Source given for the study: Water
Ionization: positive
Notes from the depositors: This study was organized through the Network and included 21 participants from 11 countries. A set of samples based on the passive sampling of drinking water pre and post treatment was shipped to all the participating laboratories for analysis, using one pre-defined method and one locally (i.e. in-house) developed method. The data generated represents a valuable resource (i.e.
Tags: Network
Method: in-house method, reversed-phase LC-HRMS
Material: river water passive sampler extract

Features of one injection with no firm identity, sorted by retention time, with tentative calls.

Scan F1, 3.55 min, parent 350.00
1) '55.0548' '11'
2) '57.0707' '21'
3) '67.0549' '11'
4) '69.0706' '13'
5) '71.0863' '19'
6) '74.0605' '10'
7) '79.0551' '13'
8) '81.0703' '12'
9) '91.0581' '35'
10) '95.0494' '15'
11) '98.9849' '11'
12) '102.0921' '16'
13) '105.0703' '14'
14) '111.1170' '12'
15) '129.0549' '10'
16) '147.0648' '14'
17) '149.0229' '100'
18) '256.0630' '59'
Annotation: Low-mass fragments fit 129.0549 C6H9O3+, 111.1170 C8H15+, 105.0703 C8H9+, 95.0494 C6H7O+, 81.0703 C6H9+, 74.0605 C3H8NO+.

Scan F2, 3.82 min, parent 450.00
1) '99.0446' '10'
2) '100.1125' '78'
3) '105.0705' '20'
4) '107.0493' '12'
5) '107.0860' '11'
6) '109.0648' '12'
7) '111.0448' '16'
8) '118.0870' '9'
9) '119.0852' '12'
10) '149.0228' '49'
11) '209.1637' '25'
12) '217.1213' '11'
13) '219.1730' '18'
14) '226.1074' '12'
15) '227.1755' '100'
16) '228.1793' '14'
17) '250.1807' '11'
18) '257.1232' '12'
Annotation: Low-mass fragments fit 119.0852 C9H11+, 109.0648 C7H9O+, 107.0860 C8H11+, 107.0493 C7H7O+, 100.1125 C6H14N+.

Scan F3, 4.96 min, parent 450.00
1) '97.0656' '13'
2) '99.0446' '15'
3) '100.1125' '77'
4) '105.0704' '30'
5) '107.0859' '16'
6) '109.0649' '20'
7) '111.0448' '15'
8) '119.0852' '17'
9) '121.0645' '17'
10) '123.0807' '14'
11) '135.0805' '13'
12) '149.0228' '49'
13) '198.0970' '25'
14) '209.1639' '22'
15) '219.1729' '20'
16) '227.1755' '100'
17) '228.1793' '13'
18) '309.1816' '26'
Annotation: Low-mass fragments fit 119.0852 C9H11+, 109.0649 C7H9O+, 107.0859 C8H11+, 105.0704 C8H9+, 100.1125 C6H14N+.
